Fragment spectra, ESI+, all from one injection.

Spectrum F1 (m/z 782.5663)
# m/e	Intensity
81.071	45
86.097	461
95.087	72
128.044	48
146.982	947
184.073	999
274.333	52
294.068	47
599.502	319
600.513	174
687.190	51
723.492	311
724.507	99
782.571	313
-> Tentative composition C42H82NNaO8P+. Class: Glycerophospholipids. This scan alone may not settle the call. Confidence 0.77. Elutes at 8.3 min.
Fragment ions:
- 81.071 C6H9+
- 86.097 C5H12N+
- 95.087 C7H11+
- 146.982 C2H5NaO4P+
- 723.492 C39H73NaO8P+ (C3H9N lost)
- 782.571 C42H82NNaO8P+ precursor

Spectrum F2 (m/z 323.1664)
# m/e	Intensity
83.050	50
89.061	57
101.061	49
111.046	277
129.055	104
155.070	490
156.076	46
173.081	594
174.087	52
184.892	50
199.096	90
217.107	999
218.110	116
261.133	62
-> Fragments with one fitting formula: 111.046 C6H7O2+, 89.061 C4H9O2+. No confident formula. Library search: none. Elutes at 8.8 min.

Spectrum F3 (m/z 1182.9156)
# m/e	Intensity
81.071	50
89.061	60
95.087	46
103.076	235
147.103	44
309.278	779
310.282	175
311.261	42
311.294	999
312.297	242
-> Fragments with one fitting formula: 89.061 C4H9O2+, 81.071 C6H9+. No confident formula. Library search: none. Elutes at 10.3 min.

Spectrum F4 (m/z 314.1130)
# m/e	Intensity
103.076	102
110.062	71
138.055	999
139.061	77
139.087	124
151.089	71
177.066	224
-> Tentative composition C16H16N3O4+. Another ion of the same compound would help confirm this. Confidence 0.63. Elutes at 3.8 min.
Fragment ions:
- 110.062 C6H8NO+
- 138.055 C7H8NO2+ (C9H8N2O2 lost)
- 139.087 C7H11N2O+ (C9H5NO3 lost)
- 151.089 C8H11N2O+ (C8H5NO3 lost)
- 177.066 C9H9N2O2+ (C7H7NO2 lost)

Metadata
Source: Homo sapiens
Mass spectrometer: Q Exactive
Study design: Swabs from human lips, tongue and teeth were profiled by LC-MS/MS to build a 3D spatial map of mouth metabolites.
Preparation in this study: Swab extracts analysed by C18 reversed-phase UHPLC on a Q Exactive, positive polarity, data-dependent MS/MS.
Material: mouth swab
Method: C18 RP-UHPLC, Q Exactive, positive mode
Dataset: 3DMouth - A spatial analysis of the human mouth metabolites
Keywords: Human, Swab, Mouth, Teeth
